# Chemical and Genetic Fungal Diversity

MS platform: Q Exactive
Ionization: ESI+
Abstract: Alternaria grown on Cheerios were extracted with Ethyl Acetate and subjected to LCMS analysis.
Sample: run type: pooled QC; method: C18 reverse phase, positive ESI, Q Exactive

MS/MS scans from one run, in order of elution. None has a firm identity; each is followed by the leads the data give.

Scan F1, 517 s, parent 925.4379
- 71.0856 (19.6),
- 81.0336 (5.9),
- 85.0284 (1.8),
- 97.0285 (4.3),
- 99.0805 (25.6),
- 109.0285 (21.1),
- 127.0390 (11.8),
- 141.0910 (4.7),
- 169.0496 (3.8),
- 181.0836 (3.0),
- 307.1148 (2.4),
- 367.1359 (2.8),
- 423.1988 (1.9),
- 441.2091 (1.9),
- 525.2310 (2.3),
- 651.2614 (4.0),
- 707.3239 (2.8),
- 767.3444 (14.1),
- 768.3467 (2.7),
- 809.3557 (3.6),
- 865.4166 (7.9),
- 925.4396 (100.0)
Ion formula probably C44H70NaO19+.
Annotated peaks: 71.0856 C5H11+ | 81.0336 C5H5O+ | 85.0284 C4H5O2+ | 97.0285 C5H5O2+ | 99.0805 C6H11O+ | 109.0285 C6H5O2+ | 127.0390 C6H7O3+ | 141.0910 C8H13O2+ | 169.0496 C8H9O4+ | 181.0836 C8H14NaO3+ | 307.1148 C14H20NaO6+ | 367.1359 C16H24NaO8+ | 423.1988 C20H32NaO8+ | 441.2091 C20H34NaO9+ | 525.2310 C24H38NaO11+ | 651.2614 C30H44NaO14+ | 707.3239 C34H52NaO14+ | 767.3444 C36H56NaO16+ (loss of C8H14O3) | 809.3557 C38H58NaO17+ (loss of C6H12O2) | 865.4166 C42H66NaO17+ (loss of C2H4O2) | 925.4396 C44H70NaO19+ precursor

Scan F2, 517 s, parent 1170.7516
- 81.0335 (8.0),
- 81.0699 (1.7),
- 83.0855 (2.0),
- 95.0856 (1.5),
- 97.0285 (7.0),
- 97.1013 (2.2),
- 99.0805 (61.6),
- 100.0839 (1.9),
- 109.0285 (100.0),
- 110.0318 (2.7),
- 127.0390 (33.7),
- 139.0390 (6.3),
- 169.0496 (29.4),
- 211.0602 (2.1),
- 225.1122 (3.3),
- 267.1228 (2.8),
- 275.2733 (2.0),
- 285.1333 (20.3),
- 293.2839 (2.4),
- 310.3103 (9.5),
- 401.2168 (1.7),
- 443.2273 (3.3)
Ion formula probably C62H108NO19+.
Annotated peaks: 81.0335 C5H5O+ | 97.0285 C5H5O2+ | 99.0805 C6H11O+ | 109.0285 C6H5O2+ | 127.0390 C6H7O3+ | 139.0390 C7H7O3+ | 169.0496 C8H9O4+ | 285.1333 C14H21O6+ | 310.3103 C20H40NO+

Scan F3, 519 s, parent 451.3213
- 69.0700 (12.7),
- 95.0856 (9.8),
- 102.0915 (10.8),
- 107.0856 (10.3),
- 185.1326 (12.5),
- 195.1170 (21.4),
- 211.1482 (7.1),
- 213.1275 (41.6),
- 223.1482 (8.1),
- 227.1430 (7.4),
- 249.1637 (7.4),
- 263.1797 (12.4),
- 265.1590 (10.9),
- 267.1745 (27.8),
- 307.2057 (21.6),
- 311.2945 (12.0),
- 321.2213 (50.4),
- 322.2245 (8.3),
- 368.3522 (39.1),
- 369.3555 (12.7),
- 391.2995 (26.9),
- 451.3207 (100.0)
Ion formula probably C30H43O3+.
Annotated peaks: 69.0700 C5H9+ | 95.0856 C7H11+ | 107.0856 C8H11+ | 185.1326 C14H17+ | 195.1170 C15H15+ | 211.1482 C16H19+ | 213.1275 C15H17O+ | 223.1482 C17H19+ | 227.1430 C16H19O+ | 249.1637 C19H21+ | 263.1797 C20H23+ (loss of C10H20O3) | 265.1590 C19H21O+ (loss of C11H22O2) | 267.1745 C19H23O+ (loss of C11H20O2) | 307.2057 C22H27O+ (loss of C8H16O2) | 321.2213 C23H29O+ (loss of C7H14O2) | 391.2995 C28H39O+ (loss of C2H4O2) | 451.3207 C30H43O3+ precursor

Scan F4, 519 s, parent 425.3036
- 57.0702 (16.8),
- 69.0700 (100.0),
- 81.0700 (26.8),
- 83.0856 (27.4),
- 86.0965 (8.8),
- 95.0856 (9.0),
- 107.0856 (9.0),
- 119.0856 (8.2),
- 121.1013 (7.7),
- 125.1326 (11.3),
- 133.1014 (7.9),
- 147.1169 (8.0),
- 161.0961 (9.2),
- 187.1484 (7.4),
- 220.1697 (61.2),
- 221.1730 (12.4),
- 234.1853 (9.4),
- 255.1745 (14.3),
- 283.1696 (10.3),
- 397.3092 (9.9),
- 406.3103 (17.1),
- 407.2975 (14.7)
Composition C28H41O3+; not identified further. A better scan would help confirm this.
Annotated peaks: 57.0702 C4H9+ | 69.0700 C5H9+ | 81.0700 C6H9+ | 83.0856 C6H11+ | 95.0856 C7H11+ | 107.0856 C8H11+ | 119.0856 C9H11+ | 121.1013 C9H13+ | 125.1326 C9H17+ | 133.1014 C10H13+ | 147.1169 C11H15+ | 161.0961 C11H13O+ | 187.1484 C14H19+ | 255.1745 C18H23O+ (loss of C10H18O2) | 283.1696 C19H23O2+ (loss of C9H18O) | 397.3092 C27H41O2+ (loss of CO)

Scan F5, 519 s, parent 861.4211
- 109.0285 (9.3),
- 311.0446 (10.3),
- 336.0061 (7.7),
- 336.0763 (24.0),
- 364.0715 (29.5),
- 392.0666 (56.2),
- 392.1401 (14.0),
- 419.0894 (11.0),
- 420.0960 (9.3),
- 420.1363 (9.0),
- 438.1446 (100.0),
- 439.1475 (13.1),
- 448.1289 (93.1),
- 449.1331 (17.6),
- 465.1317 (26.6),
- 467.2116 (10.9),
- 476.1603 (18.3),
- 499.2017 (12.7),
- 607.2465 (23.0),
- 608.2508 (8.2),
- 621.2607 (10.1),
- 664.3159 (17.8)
Fragments with one fitting formula: 109.0285 C6H5O2+. Formula: undetermined. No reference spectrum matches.

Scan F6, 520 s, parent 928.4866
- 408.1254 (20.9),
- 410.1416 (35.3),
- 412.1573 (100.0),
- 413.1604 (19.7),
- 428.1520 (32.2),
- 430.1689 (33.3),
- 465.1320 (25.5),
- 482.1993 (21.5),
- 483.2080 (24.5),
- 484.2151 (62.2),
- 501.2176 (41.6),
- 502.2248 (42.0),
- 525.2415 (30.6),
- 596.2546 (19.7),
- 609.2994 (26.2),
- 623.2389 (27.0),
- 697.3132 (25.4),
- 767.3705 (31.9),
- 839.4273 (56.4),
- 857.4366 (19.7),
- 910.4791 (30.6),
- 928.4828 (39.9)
Ion formula probably C44H75NNaO18+. This ion alone may not settle the call.
Annotated peaks: 408.1254 C17H23NNaO9+ | 410.1416 C17H25NNaO9+ | 412.1573 C17H27NNaO9+ | 428.1520 C17H27NNaO10+ | 430.1689 C17H29NNaO10+ | 482.1993 C21H33NNaO10+ | 484.2151 C21H35NNaO10+ | 502.2248 C21H37NNaO11+ | 623.2389 C24H42NNaO16+• | 857.4366 C40H68NNaO17+• | 910.4791 C44H73NNaO17+ (loss of H2O) | 928.4828 C44H75NNaO18+ precursor

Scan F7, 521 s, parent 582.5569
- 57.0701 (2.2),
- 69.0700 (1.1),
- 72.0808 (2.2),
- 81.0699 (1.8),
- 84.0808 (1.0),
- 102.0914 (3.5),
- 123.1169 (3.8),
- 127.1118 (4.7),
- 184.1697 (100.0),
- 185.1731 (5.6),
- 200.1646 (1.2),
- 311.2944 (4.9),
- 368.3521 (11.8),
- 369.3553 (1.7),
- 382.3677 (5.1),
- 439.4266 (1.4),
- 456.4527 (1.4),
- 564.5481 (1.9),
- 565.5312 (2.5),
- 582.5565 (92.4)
Ion formula probably C35H72N3O3+. A better scan would help confirm this.
Annotated peaks: 127.1118 C8H15O+ | 184.1697 C11H22NO+ | 311.2944 C20H39O2+ | 368.3521 C23H46NO2+ | 382.3677 C24H48NO2+ | 582.5565 C35H72N3O3+ precursor

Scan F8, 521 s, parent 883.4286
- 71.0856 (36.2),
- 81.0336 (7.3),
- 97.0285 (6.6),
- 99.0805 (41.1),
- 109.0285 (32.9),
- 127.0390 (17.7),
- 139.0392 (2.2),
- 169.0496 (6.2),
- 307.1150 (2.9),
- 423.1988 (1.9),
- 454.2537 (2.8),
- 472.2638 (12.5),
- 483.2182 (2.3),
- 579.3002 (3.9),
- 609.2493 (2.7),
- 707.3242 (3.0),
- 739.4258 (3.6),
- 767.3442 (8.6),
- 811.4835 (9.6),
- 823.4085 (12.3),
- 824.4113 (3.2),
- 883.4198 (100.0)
Precursor loses C2H4O2 to 823.4085. Fragments with one fitting formula: 169.0496 C8H9O4+, 139.0392 C7H7O3+, 127.0390 C6H7O3+, 109.0285 C6H5O2+, 99.0805 C6H11O+, 97.0285 C5H5O2+, 81.0336 C5H5O+, 71.0856 C5H11+. Formula: undetermined. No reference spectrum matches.

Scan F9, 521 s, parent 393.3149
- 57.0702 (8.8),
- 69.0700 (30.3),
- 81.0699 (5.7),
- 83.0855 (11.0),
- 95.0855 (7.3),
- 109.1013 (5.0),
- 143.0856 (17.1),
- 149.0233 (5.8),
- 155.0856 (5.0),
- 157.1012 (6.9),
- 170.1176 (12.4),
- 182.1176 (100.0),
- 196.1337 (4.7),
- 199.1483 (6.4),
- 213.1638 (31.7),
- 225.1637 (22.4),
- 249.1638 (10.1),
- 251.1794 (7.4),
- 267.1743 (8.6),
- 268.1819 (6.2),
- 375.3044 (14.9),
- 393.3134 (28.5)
Composition C28H41O+; not identified further. A better scan would help confirm this.
Annotated peaks: 57.0702 C4H9+ | 69.0700 C5H9+ | 81.0699 C6H9+ | 83.0855 C6H11+ | 95.0855 C7H11+ | 109.1013 C8H13+ | 143.0856 C11H11+ | 155.0856 C12H11+ | 157.1012 C12H13+ | 199.1483 C15H19+ (loss of C13H22O) | 213.1638 C16H21+ (loss of C12H20O) | 225.1637 C17H21+ (loss of C11H20O) | 249.1638 C19H21+ (loss of C9H20O) | 251.1794 C19H23+ (loss of C9H18O) | 267.1743 C19H23O+ (loss of C9H18) | 375.3044 C28H39+ (loss of H2O) | 393.3134 C28H41O+ precursor

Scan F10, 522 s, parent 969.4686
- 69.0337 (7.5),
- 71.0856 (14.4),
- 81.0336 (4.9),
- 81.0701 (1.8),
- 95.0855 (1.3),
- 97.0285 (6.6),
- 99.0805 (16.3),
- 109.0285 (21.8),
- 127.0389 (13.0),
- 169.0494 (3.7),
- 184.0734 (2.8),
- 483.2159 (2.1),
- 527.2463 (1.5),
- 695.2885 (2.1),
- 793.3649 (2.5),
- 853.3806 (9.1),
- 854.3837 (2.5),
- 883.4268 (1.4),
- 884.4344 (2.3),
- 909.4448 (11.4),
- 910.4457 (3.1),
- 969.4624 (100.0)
Ion formula probably C46H74NaO20+.
Annotated peaks: 69.0337 C4H5O+ | 71.0856 C5H11+ | 81.0336 C5H5O+ | 81.0701 C6H9+ | 95.0855 C7H11+ | 97.0285 C5H5O2+ | 99.0805 C6H11O+ | 109.0285 C6H5O2+ | 127.0389 C6H7O3+ | 169.0494 C8H9O4+ | 184.0734 C9H12O4+• | 695.2885 C32H48NaO15+ | 793.3649 C38H58NaO16+ (loss of C8H16O4) | 853.3806 C40H62NaO18+ (loss of C6H12O2) | 909.4448 C44H70NaO18+ (loss of C2H4O2) | 969.4624 C46H74NaO20+ precursor

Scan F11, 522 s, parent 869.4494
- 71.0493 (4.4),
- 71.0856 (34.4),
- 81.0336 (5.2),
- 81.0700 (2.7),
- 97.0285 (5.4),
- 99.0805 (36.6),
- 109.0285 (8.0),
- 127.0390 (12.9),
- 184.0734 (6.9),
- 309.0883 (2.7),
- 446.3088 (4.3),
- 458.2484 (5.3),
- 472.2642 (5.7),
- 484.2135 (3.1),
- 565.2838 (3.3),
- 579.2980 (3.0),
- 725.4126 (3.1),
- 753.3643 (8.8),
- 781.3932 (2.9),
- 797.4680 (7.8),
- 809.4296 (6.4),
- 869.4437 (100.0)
Precursor loses C2H4O2 to 809.4296. Fragments with one fitting formula: 127.0390 C6H7O3+, 109.0285 C6H5O2+, 99.0805 C6H11O+, 97.0285 C5H5O2+, 81.0700 C6H9+, 81.0336 C5H5O+, 71.0856 C5H11+, 71.0493 C4H7O+. Formula: undetermined. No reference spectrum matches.

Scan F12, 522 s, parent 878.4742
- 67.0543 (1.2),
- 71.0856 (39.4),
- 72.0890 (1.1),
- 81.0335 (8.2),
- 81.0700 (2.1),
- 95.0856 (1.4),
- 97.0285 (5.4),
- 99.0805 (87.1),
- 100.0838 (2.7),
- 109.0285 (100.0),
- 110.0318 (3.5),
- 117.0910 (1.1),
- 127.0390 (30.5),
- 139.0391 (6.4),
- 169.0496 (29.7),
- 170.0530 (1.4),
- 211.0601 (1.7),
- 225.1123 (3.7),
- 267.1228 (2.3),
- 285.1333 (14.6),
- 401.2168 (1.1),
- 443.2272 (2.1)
Ion C42H72NO18+, likely [M+NH4]+ of C42H68O18; structure open.
Annotated peaks: 71.0856 C5H11+ | 81.0335 C5H5O+ | 97.0285 C5H5O2+ | 99.0805 C6H11O+ | 109.0285 C6H5O2+ | 127.0390 C6H7O3+ | 139.0391 C7H7O3+ | 169.0496 C8H9O4+ | 285.1333 C14H21O6+

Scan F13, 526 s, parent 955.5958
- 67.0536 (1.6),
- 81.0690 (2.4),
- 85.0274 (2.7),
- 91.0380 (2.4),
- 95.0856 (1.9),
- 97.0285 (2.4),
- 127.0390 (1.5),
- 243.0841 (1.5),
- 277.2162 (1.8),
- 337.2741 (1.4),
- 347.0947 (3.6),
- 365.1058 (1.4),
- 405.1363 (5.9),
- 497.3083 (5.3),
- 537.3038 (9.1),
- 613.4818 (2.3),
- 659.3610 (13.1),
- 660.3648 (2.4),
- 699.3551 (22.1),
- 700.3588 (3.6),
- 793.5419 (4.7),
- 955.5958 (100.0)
Precursor loses C6H10O5 to 793.5419. Fragments with one fitting formula: 127.0390 C6H7O3+, 97.0285 C5H5O2+, 95.0856 C7H11+. Formula: undetermined. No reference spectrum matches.

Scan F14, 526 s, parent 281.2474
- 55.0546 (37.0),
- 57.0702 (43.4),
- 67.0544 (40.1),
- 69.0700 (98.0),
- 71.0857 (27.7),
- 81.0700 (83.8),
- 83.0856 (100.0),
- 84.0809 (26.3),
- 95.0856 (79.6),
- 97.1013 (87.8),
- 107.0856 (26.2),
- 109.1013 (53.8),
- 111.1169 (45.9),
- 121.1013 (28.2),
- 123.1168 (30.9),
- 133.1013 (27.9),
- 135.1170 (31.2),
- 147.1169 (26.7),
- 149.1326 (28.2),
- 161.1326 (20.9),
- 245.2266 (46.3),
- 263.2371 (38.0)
Precursor loses H2O to 263.2371, 2 H2O to 245.2266. Fragments with one fitting formula: 149.1326 C11H17+, 135.1170 C10H15+, 123.1168 C9H15+, 121.1013 C9H13+, 111.1169 C8H15+, 109.1013 C8H13+, 107.0856 C8H11+, 97.1013 C7H13+, 95.0856 C7H11+, 83.0856 C6H11+, 81.0700 C6H9+, 71.0857 C5H11+, 69.0700 C5H9+, 67.0544 C5H7+, 57.0702 C4H9+, 55.0546 C4H7+. Formula: undetermined. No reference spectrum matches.

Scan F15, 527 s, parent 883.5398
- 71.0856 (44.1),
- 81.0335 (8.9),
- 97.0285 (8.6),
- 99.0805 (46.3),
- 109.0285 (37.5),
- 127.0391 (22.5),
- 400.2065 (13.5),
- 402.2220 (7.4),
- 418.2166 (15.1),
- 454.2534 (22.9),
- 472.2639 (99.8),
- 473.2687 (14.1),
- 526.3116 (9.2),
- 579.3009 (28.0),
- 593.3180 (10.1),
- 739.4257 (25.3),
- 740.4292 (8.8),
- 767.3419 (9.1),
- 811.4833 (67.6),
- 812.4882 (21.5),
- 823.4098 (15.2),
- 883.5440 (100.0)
Fragments with one fitting formula: 127.0391 C6H7O3+, 109.0285 C6H5O2+, 99.0805 C6H11O+, 97.0285 C5H5O2+, 81.0335 C5H5O+, 71.0856 C5H11+. Formula: undetermined. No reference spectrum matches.

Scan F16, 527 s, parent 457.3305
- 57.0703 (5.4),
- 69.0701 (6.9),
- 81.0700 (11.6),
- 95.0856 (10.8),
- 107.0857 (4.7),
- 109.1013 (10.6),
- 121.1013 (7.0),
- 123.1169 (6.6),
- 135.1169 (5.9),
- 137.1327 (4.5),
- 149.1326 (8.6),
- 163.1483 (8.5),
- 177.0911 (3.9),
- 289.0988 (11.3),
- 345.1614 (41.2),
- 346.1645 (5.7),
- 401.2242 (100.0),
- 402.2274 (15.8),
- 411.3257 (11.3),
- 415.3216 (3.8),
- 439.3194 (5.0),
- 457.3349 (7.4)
Ion formula probably C29H45O4+. Some main peaks are unassigned, so the spectrum may be mixed.

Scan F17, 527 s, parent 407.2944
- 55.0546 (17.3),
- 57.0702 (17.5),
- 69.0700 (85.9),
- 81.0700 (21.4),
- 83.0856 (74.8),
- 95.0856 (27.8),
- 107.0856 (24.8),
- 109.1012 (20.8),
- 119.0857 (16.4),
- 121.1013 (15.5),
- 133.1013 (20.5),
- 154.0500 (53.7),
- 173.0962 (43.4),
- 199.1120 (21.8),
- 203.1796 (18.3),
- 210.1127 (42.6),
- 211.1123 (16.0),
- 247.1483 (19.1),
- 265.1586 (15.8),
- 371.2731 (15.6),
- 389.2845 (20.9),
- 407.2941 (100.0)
Ion formula probably C28H39O2+. A better scan would help confirm this.
Annotated peaks: 55.0546 C4H7+ | 57.0702 C4H9+ | 69.0700 C5H9+ | 81.0700 C6H9+ | 83.0856 C6H11+ | 95.0856 C7H11+ | 107.0856 C8H11+ | 109.1012 C8H13+ | 119.0857 C9H11+ | 121.1013 C9H13+ | 133.1013 C10H13+ | 173.0962 C12H13O+ | 199.1120 C14H15O+ | 203.1796 C15H23+ | 211.1123 C15H15O+ (loss of C13H24O) | 247.1483 C19H19+ (loss of C9H20O2) | 265.1586 C19H21O+ (loss of C9H18O) | 371.2731 C28H35+ (loss of 2 H2O) | 389.2845 C28H37O+ (loss of H2O) | 407.2941 C28H39O2+ precursor

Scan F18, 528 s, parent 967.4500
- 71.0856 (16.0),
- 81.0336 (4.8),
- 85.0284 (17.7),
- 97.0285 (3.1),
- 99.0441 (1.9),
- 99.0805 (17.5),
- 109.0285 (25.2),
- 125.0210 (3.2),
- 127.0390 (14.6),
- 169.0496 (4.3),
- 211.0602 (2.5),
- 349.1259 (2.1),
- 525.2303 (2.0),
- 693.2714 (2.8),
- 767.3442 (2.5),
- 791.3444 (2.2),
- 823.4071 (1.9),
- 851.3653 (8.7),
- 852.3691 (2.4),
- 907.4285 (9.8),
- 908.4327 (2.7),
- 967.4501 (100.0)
Ion formula probably C46H72NaO20+.
Annotated peaks: 71.0856 C5H11+ | 81.0336 C5H5O+ | 85.0284 C4H5O2+ | 97.0285 C5H5O2+ | 99.0441 C5H7O2+ | 99.0805 C6H11O+ | 109.0285 C6H5O2+ | 125.0210 C4H6NaO3+ | 127.0390 C6H7O3+ | 169.0496 C8H9O4+ | 211.0602 C10H11O5+ | 349.1259 C16H22NaO7+ | 693.2714 C32H46NaO15+ | 767.3442 C36H56NaO16+ | 791.3444 C38H56NaO16+ (loss of C8H16O4) | 823.4071 C40H64NaO16+ (loss of C6H8O4) | 851.3653 C40H60NaO18+ (loss of C6H12O2) | 907.4285 C44H68NaO18+ (loss of C2H4O2) | 967.4501 C46H72NaO20+ precursor

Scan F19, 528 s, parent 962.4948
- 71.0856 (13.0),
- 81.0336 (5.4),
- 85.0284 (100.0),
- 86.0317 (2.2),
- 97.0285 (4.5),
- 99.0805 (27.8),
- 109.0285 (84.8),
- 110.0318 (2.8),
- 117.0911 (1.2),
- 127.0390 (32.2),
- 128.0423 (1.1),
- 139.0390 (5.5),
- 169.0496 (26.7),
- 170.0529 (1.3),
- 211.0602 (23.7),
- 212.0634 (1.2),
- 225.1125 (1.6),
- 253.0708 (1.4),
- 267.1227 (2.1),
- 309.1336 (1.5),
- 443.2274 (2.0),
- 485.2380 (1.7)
Ion formula probably C46H76NO20+.
Annotated peaks: 71.0856 C5H11+ | 81.0336 C5H5O+ | 85.0284 C4H5O2+ | 97.0285 C5H5O2+ | 99.0805 C6H11O+ | 109.0285 C6H5O2+ | 127.0390 C6H7O3+ | 139.0390 C7H7O3+ | 169.0496 C8H9O4+ | 211.0602 C10H11O5+

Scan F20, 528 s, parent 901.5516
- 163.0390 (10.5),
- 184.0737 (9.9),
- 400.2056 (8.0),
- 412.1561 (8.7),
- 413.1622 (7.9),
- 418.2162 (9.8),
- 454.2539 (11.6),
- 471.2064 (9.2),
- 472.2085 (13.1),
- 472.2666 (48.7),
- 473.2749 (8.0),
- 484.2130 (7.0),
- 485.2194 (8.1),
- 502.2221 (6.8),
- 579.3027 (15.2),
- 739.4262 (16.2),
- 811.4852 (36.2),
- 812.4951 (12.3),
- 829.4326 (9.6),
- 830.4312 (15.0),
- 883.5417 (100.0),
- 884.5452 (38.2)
Precursor loses H2O to 883.5417. Formula: undetermined. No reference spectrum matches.

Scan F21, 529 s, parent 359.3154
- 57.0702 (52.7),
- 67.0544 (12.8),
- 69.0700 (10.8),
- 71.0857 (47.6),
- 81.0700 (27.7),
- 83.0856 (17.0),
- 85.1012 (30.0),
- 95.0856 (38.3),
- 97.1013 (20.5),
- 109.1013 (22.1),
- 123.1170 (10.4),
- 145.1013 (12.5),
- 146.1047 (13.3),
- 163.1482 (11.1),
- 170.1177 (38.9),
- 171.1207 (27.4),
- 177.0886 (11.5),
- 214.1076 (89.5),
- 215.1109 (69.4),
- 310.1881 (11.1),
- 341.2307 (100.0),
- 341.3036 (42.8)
Composition C21H43O4+; not identified further.

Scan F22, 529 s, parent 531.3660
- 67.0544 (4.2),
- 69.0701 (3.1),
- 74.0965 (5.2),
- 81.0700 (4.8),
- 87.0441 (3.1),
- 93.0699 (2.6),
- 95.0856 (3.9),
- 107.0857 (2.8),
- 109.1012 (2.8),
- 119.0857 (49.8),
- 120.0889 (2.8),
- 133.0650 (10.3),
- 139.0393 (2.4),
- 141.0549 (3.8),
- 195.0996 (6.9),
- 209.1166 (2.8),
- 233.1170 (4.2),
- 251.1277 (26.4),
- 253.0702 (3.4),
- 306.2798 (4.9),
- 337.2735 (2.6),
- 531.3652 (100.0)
Ion formula probably C30H52NaO6+.
Annotated peaks: 67.0544 C5H7+ | 69.0701 C5H9+ | 81.0700 C6H9+ | 87.0441 C4H7O2+ | 93.0699 C7H9+ | 95.0856 C7H11+ | 107.0857 C8H11+ | 109.1012 C8H13+ | 119.0857 C9H11+ | 133.0650 C9H9O+ | 139.0393 C7H7O3+ | 141.0549 C7H9O3+ | 195.0996 C9H16NaO3+ | 209.1166 C12H17O3+ | 233.1170 C14H17O3+ | 251.1277 C14H19O4+ | 337.2735 C21H37O3+ (loss of C9H15NaO3) | 531.3652 C30H52NaO6+ precursor
